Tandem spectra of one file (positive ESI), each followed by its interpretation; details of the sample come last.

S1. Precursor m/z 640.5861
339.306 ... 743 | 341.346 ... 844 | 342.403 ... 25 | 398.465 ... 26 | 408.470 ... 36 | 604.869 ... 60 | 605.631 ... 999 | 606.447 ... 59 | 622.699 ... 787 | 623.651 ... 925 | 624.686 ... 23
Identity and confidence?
The ion is C39H78NO5+. Much of the strong signal is not assigned to this ion. RT 64.3 min.

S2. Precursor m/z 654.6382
95.085 ... 58 = C7H11+ | 97.101 ... 37 | 109.101 ... 40 | 111.117 ... 21 | 123.116 ... 21 | 252.268 ... 68 = C17H34N+ | 264.268 ... 516 = C18H34N+ | 265.252 ... 181 = C18H33O+ | 270.278 ... 28 | 282.279 ... 775 = C18H36NO+ | 300.289 ... 795 = C18H38NO2+ | 318.300 ... 313 = C18H40NO3+ | 354.372 ... 232 = C23H48NO+ | 618.617 ... 241 = C41H80NO2+ (2 H2O lost) | 636.628 ... 999 = C41H82NO3+ (H2O lost) | 654.630 ... 40
What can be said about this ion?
Probably Cer 41:0;O3, C41H83NO4, as [M+H]+. RT 64.3 min.

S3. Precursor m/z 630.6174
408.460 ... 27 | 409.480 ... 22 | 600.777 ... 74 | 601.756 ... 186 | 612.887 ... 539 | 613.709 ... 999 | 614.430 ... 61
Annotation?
The ion is C42H80NO2+. This scan alone may not settle the call. Much of the strong signal is not assigned to this ion. RT 64.3 min.

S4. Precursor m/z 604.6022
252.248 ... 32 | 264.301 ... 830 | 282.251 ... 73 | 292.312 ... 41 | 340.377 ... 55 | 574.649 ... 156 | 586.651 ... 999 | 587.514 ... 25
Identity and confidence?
The ion is C40H78NO2+. This scan alone may not settle the call. Much of the strong signal is not assigned to this ion. RT 64.4 min.

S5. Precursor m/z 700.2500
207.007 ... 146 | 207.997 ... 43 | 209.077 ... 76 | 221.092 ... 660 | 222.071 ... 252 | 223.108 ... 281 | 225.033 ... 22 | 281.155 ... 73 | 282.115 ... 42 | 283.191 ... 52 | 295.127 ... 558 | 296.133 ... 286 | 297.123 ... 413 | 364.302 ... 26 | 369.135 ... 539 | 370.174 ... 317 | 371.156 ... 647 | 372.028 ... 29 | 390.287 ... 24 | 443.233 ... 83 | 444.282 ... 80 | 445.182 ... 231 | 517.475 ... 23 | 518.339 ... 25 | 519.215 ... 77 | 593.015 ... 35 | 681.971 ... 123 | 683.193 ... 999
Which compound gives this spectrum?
Likely siloxane background ion. This scan alone may not settle the call. RT 64.4 min.

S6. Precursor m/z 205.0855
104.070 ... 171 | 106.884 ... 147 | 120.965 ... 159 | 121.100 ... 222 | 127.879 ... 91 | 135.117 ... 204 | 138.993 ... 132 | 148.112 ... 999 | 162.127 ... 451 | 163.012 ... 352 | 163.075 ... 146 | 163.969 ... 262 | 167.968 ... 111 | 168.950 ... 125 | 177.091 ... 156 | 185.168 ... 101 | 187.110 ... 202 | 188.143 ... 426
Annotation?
Best ion formula, uncertain: C12H13O3+. This spectrum alone may not be enough to confirm it. RT 64.5 min.

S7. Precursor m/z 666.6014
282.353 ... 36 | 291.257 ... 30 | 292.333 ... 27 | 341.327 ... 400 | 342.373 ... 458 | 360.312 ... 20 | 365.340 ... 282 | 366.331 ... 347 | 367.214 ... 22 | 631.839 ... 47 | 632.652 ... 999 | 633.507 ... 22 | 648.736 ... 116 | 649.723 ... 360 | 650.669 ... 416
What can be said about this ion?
The ion is C41H80NO5+. This scan alone may not settle the call. Much of the strong signal is not assigned to this ion. RT 64.5 min.

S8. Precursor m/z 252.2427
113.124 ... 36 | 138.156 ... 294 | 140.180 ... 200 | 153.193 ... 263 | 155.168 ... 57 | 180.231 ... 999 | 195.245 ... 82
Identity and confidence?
The ion is C15H30N3+. This scan alone may not settle the call. Much of the strong signal is not assigned to this ion. RT 64.7 min.

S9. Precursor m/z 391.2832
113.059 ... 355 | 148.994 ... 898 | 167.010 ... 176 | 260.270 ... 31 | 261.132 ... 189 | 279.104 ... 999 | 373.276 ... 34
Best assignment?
Best ion formula, uncertain: C24H39O4+. Much of the strong signal is not assigned to this ion. RT 64.8 min.

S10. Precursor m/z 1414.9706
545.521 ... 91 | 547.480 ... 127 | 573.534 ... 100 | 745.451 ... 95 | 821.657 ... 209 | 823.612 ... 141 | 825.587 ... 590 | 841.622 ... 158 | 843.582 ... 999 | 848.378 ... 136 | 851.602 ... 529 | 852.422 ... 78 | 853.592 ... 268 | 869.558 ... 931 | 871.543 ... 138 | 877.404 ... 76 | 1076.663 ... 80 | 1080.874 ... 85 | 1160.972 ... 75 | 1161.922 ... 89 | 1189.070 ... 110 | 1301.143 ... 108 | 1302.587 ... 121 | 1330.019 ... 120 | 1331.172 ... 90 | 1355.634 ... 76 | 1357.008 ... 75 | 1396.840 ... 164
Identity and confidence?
Best ion formula, uncertain: C77H142NO17P2+. Much of the strong signal is not assigned to this ion. RT 64.9 min.

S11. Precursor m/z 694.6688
95.085 ... 35 | 97.101 ... 35 | 109.101 ... 30 | 111.117 ... 20 | 121.101 ... 20 | 264.268 ... 84 = C18H34N+ | 265.252 ... 32 | 280.299 ... 39 | 282.279 ... 122 = C18H36NO+ | 292.299 ... 327 = C20H38N+ | 293.283 ... 117 = C20H37O+ | 300.289 ... 121 = C18H38NO2+ | 310.310 ... 496 = C20H40NO+ | 318.300 ... 52 = C18H40NO3+ | 328.320 ... 511 = C20H42NO2+ | 346.331 ... 206 = C20H44NO3+ | 349.346 ... 54 = C24H45O+ | 366.372 ... 22 | 408.383 ... 22 | 658.649 ... 197 = C44H84NO2+ (2 H2O lost) | 676.659 ... 999 = C44H86NO3+ (H2O lost) | 694.669 ... 29 = precursor
Annotation?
Tentatively the lipid Cer 44:1;O3 (C44H87NO4, [M+H]+). RT 65.0 min.

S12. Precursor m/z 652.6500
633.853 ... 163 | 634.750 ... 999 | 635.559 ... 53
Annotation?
Best ion formula, uncertain: C42H84NO3+. What was isolated is the M+2 isotope of that ion. RT 65.1 min.

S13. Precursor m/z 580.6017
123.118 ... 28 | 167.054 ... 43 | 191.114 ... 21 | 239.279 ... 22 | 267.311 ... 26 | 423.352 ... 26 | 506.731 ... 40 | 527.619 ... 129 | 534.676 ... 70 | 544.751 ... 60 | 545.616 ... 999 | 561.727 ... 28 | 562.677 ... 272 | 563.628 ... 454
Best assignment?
The ion is C38H78NO2+. This scan alone may not settle the call. RT 65.1 min.

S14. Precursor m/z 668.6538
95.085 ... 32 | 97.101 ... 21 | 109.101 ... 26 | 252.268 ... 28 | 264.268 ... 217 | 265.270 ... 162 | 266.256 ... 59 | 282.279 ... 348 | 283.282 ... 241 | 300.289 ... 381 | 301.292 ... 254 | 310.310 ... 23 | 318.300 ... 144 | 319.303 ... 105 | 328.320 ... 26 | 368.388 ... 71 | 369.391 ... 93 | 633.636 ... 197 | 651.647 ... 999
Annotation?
The ion is C42H86NO4+. RT 65.1 min.

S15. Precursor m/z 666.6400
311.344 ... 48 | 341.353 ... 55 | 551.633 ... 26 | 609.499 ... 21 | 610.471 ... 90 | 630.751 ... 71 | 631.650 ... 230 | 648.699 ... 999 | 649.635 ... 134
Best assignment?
Likely inorganic or metal-containing ion. RT 65.2 min.

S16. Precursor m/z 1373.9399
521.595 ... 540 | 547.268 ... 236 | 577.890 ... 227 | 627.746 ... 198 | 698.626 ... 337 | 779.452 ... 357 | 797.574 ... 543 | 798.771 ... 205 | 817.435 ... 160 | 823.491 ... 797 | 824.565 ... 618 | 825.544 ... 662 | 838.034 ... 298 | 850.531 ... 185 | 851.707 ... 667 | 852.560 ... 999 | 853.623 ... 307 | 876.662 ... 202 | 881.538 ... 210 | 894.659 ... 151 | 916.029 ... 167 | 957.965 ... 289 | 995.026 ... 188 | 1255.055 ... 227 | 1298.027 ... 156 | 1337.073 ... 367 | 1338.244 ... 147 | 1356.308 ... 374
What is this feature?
Best ion formula, uncertain: C75H139O17P2+. This ion alone may not settle the call. Much of the strong signal is not assigned to this ion. RT 65.3 min.

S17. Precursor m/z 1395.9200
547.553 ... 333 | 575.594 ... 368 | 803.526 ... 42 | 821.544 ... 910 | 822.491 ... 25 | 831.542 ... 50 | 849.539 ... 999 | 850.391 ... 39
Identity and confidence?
Best ion formula, uncertain: C75H138NaO17P2+. This scan alone may not settle the call. Much of the strong signal is not assigned to this ion. RT 65.3 min.

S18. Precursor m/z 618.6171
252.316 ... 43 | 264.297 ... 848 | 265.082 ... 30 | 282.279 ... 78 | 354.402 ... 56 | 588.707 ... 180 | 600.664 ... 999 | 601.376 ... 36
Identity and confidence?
The ion is C41H80NO2+. This scan alone may not settle the call. Much of the strong signal is not assigned to this ion. RT 65.3 min.

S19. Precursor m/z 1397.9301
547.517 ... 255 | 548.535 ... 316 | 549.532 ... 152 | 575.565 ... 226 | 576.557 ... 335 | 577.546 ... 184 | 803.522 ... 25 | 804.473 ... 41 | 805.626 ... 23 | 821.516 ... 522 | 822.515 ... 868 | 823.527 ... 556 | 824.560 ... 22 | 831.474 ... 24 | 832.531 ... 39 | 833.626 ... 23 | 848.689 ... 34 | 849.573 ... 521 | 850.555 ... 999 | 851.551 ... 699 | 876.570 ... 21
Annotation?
Best ion formula, uncertain: C75H138NaO17P2+. What was isolated is the M+2 isotope of that ion. RT 65.4 min.

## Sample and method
Organism or sample type: Homo sapiens
Mass spectrometer: LTQ Orbitrap Velos
Method: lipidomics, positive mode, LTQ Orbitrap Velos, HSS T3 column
Treatment: mock infection
Material: primary human airway epithelial cells
Extract: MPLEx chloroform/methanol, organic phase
Time: 36 h
Title: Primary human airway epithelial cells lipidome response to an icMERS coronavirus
